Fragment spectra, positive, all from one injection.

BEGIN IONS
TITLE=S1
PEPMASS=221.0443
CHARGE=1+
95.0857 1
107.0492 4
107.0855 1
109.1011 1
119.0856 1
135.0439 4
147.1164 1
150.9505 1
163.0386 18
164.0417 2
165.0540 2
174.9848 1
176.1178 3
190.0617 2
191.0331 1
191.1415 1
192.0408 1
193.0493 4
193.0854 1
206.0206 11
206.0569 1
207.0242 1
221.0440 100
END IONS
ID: Fragments with one fitting formula: 107.0492 C7H7O+. Observed at 2.8 min.

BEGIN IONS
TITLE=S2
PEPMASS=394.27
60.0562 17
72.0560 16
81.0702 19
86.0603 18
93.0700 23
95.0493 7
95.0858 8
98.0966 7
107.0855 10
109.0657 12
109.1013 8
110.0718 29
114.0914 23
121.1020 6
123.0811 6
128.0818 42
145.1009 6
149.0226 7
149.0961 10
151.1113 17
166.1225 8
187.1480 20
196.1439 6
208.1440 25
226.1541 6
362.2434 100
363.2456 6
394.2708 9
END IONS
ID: Fragments with one fitting formula: 145.1009 C11H13+, 128.0818 C5H10N3O+, 123.0811 C8H11O+, 114.0914 C6H12NO+, 109.1013 C8H13+, 109.0657 C7H9O+, 107.0855 C8H11+, 98.0966 C6H12N+, 95.0858 C7H11+, 95.0493 C6H7O+, 93.0700 C7H9+, 86.0603 C4H8NO+, 81.0702 C6H9+. Observed at 2.9 min.

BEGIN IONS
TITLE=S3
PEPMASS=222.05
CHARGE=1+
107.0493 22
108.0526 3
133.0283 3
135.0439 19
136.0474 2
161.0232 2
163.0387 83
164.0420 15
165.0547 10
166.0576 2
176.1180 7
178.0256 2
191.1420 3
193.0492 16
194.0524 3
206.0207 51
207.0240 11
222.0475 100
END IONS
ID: Unknown. Observed at 2.9 min.

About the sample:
Species: Euphorbiaceae
Acquired on: Q-Exactive Plus
Preparation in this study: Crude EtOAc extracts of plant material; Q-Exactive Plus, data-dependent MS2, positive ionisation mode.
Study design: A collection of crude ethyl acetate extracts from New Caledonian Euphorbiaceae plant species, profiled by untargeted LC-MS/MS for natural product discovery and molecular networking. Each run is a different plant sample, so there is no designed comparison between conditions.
Material: plant crude extract
Extract: ethyl acetate
Setting: New Caledonia
Method: Q-Exactive Plus, ddMS2, positive mode
Study: New Caledonian Euphorbiaceae part1
Accession: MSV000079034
